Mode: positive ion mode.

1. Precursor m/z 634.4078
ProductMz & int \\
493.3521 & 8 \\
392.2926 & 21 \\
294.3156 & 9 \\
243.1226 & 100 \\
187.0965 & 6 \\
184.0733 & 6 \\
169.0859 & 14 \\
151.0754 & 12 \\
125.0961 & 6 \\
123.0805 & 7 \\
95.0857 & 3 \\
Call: Tentative formulas, best first: C32H61NO9P+ (score 0.25, explains 97%). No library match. Eluted at 28.2 min.

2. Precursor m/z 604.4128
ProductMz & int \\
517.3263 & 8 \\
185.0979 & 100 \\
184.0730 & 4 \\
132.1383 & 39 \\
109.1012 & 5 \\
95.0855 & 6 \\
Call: Low-mass fragments fit 132.1383 C7H18NO+, 95.0855 C7H11+. Formula: undetermined. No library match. Eluted at 28.5 min.

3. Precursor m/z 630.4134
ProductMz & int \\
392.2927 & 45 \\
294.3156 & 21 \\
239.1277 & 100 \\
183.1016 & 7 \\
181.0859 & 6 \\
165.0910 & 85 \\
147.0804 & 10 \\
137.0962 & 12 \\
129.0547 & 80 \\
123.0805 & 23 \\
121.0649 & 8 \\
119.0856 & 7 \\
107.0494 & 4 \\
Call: Low-mass fragments fit 119.0856 C9H11+. Tentative formulas, best first: C33H61NO8P+ (score 0.25, explains 100%); C40H56NO5+ (score 0.09, explains 98%). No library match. Eluted at 28.5 min.

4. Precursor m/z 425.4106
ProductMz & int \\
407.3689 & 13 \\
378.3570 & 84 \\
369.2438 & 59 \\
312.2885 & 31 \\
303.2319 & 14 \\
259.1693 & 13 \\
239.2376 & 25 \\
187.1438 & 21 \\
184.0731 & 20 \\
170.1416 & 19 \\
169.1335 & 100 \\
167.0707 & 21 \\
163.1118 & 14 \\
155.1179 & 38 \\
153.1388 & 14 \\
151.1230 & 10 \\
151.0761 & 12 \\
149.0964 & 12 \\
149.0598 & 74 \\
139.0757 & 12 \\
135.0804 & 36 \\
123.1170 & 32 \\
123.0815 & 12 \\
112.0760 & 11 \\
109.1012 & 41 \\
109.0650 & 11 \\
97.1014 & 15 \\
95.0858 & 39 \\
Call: Low-mass fragments fit 153.1388 C9H17N2+, 151.1230 C9H15N2+, 123.1170 C9H15+, 123.0815 C8H11O+, 109.1012 C8H13+, 97.1014 C7H13+, 95.0858 C7H11+. Formula: undetermined. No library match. Eluted at 28.0 min.

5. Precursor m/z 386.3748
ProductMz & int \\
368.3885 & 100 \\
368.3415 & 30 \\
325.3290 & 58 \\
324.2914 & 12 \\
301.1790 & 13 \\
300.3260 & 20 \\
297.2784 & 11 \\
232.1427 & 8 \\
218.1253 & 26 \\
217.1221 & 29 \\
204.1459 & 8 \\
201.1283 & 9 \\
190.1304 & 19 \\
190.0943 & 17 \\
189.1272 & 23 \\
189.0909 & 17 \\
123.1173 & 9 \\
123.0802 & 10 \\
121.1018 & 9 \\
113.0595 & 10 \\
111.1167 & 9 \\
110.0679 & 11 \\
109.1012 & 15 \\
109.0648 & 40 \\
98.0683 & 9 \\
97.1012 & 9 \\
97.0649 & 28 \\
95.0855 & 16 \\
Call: Low-mass fragments fit 123.1173 C9H15+, 121.1018 C9H13+, 111.1167 C8H15+, 109.1012 C8H13+, 97.1012 C7H13+, 95.0855 C7H11+. Formula: undetermined. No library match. Eluted at 28.0 min.

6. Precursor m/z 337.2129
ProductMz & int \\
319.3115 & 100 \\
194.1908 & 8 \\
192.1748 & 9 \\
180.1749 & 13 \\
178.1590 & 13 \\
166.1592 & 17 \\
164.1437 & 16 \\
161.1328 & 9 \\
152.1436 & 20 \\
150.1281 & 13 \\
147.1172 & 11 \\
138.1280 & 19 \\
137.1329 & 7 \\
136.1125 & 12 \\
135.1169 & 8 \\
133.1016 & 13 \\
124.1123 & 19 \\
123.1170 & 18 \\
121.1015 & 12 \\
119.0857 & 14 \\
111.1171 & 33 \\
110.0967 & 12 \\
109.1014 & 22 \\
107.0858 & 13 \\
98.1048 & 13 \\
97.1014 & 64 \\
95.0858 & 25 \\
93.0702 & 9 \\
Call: Low-mass fragments fit 166.1592 C11H20N+, 164.1437 C11H18N+, 161.1328 C12H17+, 152.1436 C10H18N+, 150.1281 C10H16N+, 147.1172 C11H15+, 138.1280 C9H16N+, 137.1329 C10H17+, 136.1125 C9H14N+, 135.1169 C10H15+, 133.1016 C10H13+, 124.1123 C8H14N+, 123.1170 C9H15+, 121.1015 C9H13+, 119.0857 C9H11+, 111.1171 C8H15+, 110.0967 C7H12N+, 109.1014 C8H13+, 107.0858 C8H11+, 97.1014 C7H13+, 95.0858 C7H11+, 93.0702 C7H9+. Formula: undetermined. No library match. Eluted at 28.9 min.

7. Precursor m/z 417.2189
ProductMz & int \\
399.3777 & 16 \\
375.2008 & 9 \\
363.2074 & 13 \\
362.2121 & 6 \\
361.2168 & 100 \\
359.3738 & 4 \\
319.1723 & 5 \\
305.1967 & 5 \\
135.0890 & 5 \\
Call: Tentative formulas, best first: C23H33N2O3S+ (score 0.10, explains 66%). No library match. Eluted at 28.4 min.

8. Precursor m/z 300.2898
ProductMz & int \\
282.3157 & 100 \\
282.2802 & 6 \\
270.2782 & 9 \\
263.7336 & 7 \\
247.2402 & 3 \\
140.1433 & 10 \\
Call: Tentative composition C18H38NO2+. Eluted at 27.8 min.

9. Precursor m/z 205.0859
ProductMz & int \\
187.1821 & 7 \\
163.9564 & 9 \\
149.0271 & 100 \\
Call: Tentative composition C12H13O3+. Some main peaks are unassigned, so the spectrum may be mixed. Eluted at 28.3 min.

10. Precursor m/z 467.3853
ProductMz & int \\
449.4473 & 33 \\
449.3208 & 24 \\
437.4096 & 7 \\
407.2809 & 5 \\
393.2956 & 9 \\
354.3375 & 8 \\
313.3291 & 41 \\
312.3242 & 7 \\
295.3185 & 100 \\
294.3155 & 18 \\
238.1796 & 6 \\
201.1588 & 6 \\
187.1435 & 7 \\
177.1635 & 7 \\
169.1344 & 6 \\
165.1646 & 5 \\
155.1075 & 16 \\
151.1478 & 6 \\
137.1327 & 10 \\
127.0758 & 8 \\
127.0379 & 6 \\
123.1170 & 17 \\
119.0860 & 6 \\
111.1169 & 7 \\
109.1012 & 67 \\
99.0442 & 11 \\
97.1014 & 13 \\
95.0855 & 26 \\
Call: Low-mass fragments fit 165.1646 C12H21+, 137.1327 C10H17+, 123.1170 C9H15+, 119.0860 C9H11+, 111.1169 C8H15+, 109.1012 C8H13+, 97.1014 C7H13+, 95.0855 C7H11+. Formula: undetermined. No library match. Eluted at 28.8 min.

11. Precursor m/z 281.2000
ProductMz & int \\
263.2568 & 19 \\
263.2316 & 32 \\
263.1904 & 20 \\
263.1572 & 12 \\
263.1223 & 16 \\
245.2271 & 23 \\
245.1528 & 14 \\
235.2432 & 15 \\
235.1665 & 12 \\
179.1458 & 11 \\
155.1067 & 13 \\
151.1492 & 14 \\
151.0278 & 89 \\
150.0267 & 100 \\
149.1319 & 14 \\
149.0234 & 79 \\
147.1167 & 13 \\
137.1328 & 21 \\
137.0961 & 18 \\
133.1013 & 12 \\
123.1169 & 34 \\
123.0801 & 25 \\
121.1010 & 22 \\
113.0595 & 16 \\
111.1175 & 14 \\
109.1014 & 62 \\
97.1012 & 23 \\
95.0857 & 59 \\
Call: Neutral losses: H2O to 263.1904. Low-mass fragments fit 151.1492 C11H19+, 147.1167 C11H15+, 137.1328 C10H17+, 133.1013 C10H13+, 123.1169 C9H15+, 121.1010 C9H13+, 111.1175 C8H15+, 109.1014 C8H13+, 97.1012 C7H13+, 95.0857 C7H11+. Formula: undetermined. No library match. Eluted at 29.1 min.

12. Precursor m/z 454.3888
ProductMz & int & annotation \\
454.3903 & 14 & C27H52NO4+ (precursor) \\
135.0804 & 100 & C9H11O+ \\
107.0856 & 5 & C8H11+ \\
95.0493 & 6 & C6H7O+ \\
Call: Tentative composition C27H52NO4+. The call may need more than this one scan. Estimated probability 0.58. Eluted at 29.0 min.

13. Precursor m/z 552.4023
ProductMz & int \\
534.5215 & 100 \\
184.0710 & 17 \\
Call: Ion formula C28H59NO7P+; adduct and structure open. This scan alone may not settle the call. Some main peaks are unassigned, so the spectrum may be mixed. Eluted at 28.7 min.

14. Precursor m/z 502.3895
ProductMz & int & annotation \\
459.2868 & 7 &  \\
361.2747 & 10 & C23H37O3+ \\
331.2640 & 12 & C22H35O2+ \\
331.1917 & 4 & C20H27O4+ \\
291.2325 & 5 & C19H31O2+ \\
264.2687 & 16 & C18H34N+ \\
203.1432 & 4 &  \\
195.1381 & 100 & C12H19O2+ \\
172.1335 & 5 & C9H18NO2+ \\
165.0909 & 8 & C10H13O2+ \\
151.1488 & 5 & C11H19+ \\
149.1334 & 5 & C11H17+ \\
149.0597 & 9 & C9H9O2+ \\
148.0041 & 14 &  \\
140.1433 & 3 &  \\
140.1075 & 8 & C8H14NO+ \\
139.0755 & 5 & C8H11O2+ \\
135.0819 & 3 &  \\
133.0858 & 10 &  \\
121.1014 & 4 &  \\
121.0644 & 4 & C8H9O+ \\
119.0866 & 3 &  \\
109.1013 & 12 & C8H13+ \\
95.0856 & 4 &  \\
Call: Tentative composition C31H52NO4+. Estimated probability 0.53. Eluted at 28.9 min.

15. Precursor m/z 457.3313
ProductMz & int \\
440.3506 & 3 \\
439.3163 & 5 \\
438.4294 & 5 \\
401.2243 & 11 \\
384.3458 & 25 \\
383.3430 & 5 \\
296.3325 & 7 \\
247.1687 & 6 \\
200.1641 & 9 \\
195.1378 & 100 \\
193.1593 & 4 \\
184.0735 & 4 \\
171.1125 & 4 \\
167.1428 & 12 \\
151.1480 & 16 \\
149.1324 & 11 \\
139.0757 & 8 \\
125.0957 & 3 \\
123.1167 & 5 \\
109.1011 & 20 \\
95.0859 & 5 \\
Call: Low-mass fragments fit 151.1480 C11H19+, 149.1324 C11H17+, 109.1011 C8H13+, 95.0859 C7H11+. Formula: undetermined. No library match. Eluted at 28.8 min.

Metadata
Source: Mus musculus; MERS coronavirus
Instrument: LTQ Orbitrap Velos
Preparation in this study: MPLEx chloroform/methanol extraction of lung homogenate; lipid (organic) phase analysed by LC-MS/MS on an LTQ Orbitrap Velos, positive mode, HSS T3 column.
Run details: strain: C57BL/6J-hDPP4; method: lipidomics LC-MS/MS positive mode, LTQ Orbitrap Velos, HSS T3; treatment: icMERS-CoV MA1 infection, 5x10^4 pfu; time: day 2; material: lung; dose: 5x10^4 pfu
Study: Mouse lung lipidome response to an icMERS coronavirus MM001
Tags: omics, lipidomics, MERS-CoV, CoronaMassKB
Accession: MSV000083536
